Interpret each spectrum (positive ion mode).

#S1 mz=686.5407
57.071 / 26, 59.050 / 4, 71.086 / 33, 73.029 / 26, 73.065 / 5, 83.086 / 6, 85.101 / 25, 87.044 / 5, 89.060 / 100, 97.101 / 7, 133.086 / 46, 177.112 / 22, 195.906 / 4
Tentatively CCCCCCCCCCCCCCCOCCOCCOCCOCCOCCOCCOCCOCCOCCOCCO or a related isomer (C35H72O11, [M+NH4]+). Likely class: Organooxygen compounds. tR 346 s.
Peak formulas, by exact mass: 57.071: C4H9+ | 59.050: C3H7O+ | 71.086: C5H11+ | 73.029: C3H5O2+ | 73.065: C4H9O+ | 83.086: C6H11+ | 85.101: C6H13+ | 87.044: C4H7O2+ | 89.060: C4H9O2+ | 97.101: C7H13+ | 133.086: C6H13O3+ | 177.112: C8H17O4+
Structure candidates for C35H72O11 [M+NH4]+, most likely first: CCCCCCCCCCCCCCCOCCOCCOCCOCCOCCOCCOCCOCCOCCOCCO, p=40% | not listed, p=60%

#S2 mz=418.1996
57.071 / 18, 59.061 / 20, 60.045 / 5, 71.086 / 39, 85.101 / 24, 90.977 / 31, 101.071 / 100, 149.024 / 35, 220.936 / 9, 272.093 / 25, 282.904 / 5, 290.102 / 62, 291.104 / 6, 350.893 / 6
Small ions: 101.071 C4H9N2O+, 85.101 C6H13+, 71.086 C5H11+, 60.045 C2H6NO+, 59.061 C2H7N2+, 57.071 C4H9+. tR 217 s.

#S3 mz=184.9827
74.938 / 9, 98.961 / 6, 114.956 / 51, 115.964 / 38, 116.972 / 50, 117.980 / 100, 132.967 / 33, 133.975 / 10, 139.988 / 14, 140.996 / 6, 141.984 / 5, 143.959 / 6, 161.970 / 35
Likely inorganic or metal-containing ion. tR 370 s.

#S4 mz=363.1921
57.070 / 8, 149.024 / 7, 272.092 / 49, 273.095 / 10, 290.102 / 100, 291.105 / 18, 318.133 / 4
Small ions: 57.070 C4H9+. Ranked ion formulas (unconfirmed): C19H27N2O5+ 0.11. tR 216 s.

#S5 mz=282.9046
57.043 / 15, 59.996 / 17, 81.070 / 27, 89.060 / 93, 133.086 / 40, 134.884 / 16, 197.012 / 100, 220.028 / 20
Small ions: 81.070 C6H9+. tR 205 s.

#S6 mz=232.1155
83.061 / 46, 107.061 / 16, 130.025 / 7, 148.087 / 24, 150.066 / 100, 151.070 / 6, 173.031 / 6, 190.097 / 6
Small ions: 107.061 C6H7N2+, 83.061 C4H7N2+. tR 359 s.

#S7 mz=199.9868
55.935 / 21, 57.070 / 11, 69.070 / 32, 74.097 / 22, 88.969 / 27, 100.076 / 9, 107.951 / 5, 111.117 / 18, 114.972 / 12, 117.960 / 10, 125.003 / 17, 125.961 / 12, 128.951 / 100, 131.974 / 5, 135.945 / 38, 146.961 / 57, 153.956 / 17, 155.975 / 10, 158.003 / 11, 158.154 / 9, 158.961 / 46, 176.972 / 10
Likely inorganic or metal-containing ion. tR 278 s.

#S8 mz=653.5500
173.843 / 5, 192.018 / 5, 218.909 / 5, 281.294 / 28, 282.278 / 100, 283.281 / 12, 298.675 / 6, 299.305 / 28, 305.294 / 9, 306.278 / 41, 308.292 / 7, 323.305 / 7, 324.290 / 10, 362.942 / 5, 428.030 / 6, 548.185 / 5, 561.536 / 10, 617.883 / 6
Ion C38H73N2O6+, likely [M+H]+ of C38H72N2O6; structure open. tR 373 s.
Peak formulas, by exact mass: 281.294: C18H37N2+ | 282.278: C18H36NO+ | 299.305: C18H39N2O+ | 305.294: C20H37N2+ | 306.278: C20H36NO+ | 323.305: C20H39N2O+ | 324.290: C20H38NO2+ | 561.536: C36H69N2O2+

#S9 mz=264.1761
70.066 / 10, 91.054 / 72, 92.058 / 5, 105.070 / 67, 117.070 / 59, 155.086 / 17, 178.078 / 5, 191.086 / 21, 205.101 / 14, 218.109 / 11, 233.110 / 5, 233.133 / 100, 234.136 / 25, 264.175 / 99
[M+H]+ of C19H21N, probably Nortriptyline, CNCCC=C1c2ccccc2CCc2ccccc21. Likely class: Dibenzocycloheptenes. tR 222 s.
Peak formulas, by exact mass: 70.066: C4H8N+ | 91.054: C7H7+ benzyl/tropylium | 105.070: C8H9+ | 117.070: C9H9+ | 155.086: C12H11+ | 191.086: C15H11+ | 205.101: C16H13+ (*C=C1c2ccccc2CCc2ccccc21) | 218.109: C17H14+• | 233.133: C18H17+ | 264.175: precursor
Structure candidates for C19H21N [M+H]+, most likely first: Nortriptyline, CNCCC=C1c2ccccc2CCc2ccccc21, p=74% | not listed, p=26%

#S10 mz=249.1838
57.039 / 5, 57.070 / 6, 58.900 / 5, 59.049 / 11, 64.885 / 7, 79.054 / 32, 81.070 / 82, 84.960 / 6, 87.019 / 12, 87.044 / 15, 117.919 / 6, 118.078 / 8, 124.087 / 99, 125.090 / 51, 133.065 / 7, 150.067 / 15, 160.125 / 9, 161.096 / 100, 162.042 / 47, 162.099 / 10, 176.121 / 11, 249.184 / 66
Tentative composition C16H25O2+. This spectrum alone may not be enough to confirm it. tR 291 s.
Peak formulas, by exact mass: 57.070: C4H9+ | 59.049: C3H7O+ | 79.054: C6H7+ | 81.070: C6H9+ | 87.044: C4H7O2+ | 133.065: C9H9O+ | 150.067: C9H10O2+• | 161.096: C11H13O+ | 176.121: C12H16O+• | 249.184: precursor

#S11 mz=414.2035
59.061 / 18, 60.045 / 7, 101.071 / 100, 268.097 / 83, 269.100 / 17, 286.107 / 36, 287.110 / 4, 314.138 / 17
Ranked ion formulas (unconfirmed): C22H28N3O5+ 0.65. If right, neutral C22H27N3O5, [M+H]+. Under C22H28N3O5+: peaks explained: 314.138 C18H20NO4+, 286.107 C16H16NO4+, 268.097 C16H14NO3+, 101.071 C4H9N2O+, 60.045 C2H6NO+, 59.061 C2H7N2+. tR 284 s.

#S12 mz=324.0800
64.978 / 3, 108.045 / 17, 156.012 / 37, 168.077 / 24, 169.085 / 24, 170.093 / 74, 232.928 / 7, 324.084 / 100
Ranked ion formulas (unconfirmed): C17H14N3O2S+ 0.50. If right, neutral C17H13N3O2S, [M+H]+. Under C17H14N3O2S+: fragments: 156.012 C6H6NO2S+, 108.045 C6H6NO+. tR 241 s.

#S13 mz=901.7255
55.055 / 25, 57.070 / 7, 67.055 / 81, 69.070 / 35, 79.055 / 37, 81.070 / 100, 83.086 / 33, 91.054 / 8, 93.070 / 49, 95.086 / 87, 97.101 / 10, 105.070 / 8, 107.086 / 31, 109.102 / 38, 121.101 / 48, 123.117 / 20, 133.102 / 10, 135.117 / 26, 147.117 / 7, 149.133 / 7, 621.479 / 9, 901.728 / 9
Tentative composition C57H98NaO6+. tR 341 s.
Peak formulas, by exact mass: 55.055: C4H7+ | 57.070: C4H9+ | 67.055: C5H7+ | 69.070: C5H9+ | 79.055: C6H7+ | 81.070: C6H9+ | 83.086: C6H11+ | 91.054: C7H7+ | 93.070: C7H9+ | 95.086: C7H11+ | 97.101: C7H13+ | 105.070: C8H9+ | 107.086: C8H11+ | 109.102: C8H13+ | 121.101: C9H13+ | 123.117: C9H15+ | 133.102: C10H13+ | 135.117: C10H15+ | 147.117: C11H15+ | 149.133: C11H17+ | 901.728: precursor

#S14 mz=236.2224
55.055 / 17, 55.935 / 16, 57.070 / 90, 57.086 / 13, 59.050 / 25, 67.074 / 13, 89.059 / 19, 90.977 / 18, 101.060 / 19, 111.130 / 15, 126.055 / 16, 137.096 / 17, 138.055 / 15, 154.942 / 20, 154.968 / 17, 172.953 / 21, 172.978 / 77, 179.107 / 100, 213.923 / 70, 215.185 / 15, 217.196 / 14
Not annotated. tR 209 s.

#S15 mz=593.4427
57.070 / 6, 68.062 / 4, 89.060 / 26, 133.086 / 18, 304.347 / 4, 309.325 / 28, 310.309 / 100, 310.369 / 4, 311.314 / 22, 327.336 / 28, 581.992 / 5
Small ions: 89.060 C4H9O2+, 57.070 C4H9+. Commonly read as 89.060 (polyethylene glycol unit), though other structures fit. tR 364 s.

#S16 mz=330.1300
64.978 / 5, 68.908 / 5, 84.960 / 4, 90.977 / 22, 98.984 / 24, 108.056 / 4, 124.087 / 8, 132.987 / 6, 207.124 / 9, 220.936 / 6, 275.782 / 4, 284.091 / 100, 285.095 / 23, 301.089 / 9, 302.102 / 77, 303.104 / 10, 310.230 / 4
Ranked ion formulas (unconfirmed): C11H25NO8P+ 0.11. tR 236 s.

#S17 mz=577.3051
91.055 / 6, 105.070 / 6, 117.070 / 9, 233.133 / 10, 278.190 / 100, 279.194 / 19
Small ions: 117.070 C9H9+, 105.070 C8H9+, 91.055 C7H7+. tR 257 s.

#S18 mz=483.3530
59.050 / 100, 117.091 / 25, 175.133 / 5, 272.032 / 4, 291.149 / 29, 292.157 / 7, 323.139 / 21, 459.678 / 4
[M+H]+ of C24H50O9; best candidate, uncertain: PPG (8), CC(O)COC(C)COC(C)COC(C)COC(C)COC(C)COC(C)COC(C)CO. tR 238 s.
Peak formulas, by exact mass: 59.050: C3H7O+ | 117.091: C6H13O2+ | 175.133: C9H19O3+
Structure candidates for C24H50O9 [M+H]+, most likely first: PPG (8), CC(O)COC(C)COC(C)COC(C)COC(C)COC(C)COC(C)COC(C)CO, p=70% | CC(O)COCC(C)OC(C)(C)OC(C)COCC(C)OC(C)(C)OC(C)COCC(C)O, p=5% | CC(O)COC(C)COC(C)COC(C)COCC(C)OCC(C)OCC(C)OCC(C)O, p=3% | not listed, p=22%

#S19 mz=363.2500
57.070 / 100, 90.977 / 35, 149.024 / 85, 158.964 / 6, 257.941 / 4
Tentatively Diheptyl phthalate, CCCCCCCOC(=O)c1ccccc1C(=O)OCCCCCCC or a related isomer (C22H34O4, [M+H]+). Likely class: Benzene and substituted derivatives. tR 287 s.
Peak formulas, by exact mass: 57.070: C4H9+ | 149.024: C8H5O3+
Structure candidates for C22H34O4 [M+H]+, most likely first: Diisoheptyl phthalate, CC(C)CCCCOC(=O)c1ccccc1C(=O)OCCCCC(C)C, p=30% | Diheptyl phthalate, CCCCCCCOC(=O)c1ccccc1C(=O)OCCCCCCC, p=13% | bis(4,4-dimethylpentyl) benzene-1,2-dicarboxylate, CC(C)(C)CCCOC(=O)c1ccccc1C(=O)OCCCC(C)(C)C, p=8% | bis(2-ethylpentyl) benzene-1,2-dicarboxylate, CCCC(CC)COC(=O)c1ccccc1C(=O)OCC(CC)CCC, p=5% | bis(4-methylhexyl) benzene-1,2-dicarboxylate, CCC(C)CCCOC(=O)c1ccccc1C(=O)OCCCC(C)CC, p=5% | not listed, p=39%

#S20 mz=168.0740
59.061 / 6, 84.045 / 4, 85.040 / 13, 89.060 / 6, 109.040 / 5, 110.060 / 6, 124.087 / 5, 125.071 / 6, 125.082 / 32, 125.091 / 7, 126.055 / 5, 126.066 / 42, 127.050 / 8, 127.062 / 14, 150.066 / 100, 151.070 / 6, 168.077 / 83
Small ions: 89.060 C4H9O2+, 85.040 C3H5N2O+, 59.061 C2H7N2+. tR 371 s.

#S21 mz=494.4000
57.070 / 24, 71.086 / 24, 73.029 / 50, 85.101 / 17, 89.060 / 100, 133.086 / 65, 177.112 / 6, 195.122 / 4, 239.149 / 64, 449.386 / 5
Small ions: 89.060 C4H9O2+, 85.101 C6H13+, 73.029 C3H5O2+, 71.086 C5H11+, 57.070 C4H9+. Commonly read as 89.060 (polyethylene glycol unit), though other structures fit. tR 351 s.

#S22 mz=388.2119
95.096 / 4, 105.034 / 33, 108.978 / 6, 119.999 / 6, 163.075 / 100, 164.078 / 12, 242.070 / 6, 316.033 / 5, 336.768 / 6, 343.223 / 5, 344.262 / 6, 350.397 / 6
Tentative composition C22H30NO5+. This scan alone may not settle the call. tR 317 s.
Peak formulas, by exact mass: 105.034: C7H5O+ | 163.075: C10H11O2+

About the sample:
Instrument: Q Exactive
Preparation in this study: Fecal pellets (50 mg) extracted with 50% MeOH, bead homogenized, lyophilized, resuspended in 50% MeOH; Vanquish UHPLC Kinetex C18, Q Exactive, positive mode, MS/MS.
Sample: material: sulfa drug standard mix (sulfamethazine, sulfamethizole, sulfachloropyridazine, amitriptyline, coumarin 314); run type: standard
Data set: ONR RatStudy
Keywords: Sleep Deprivation
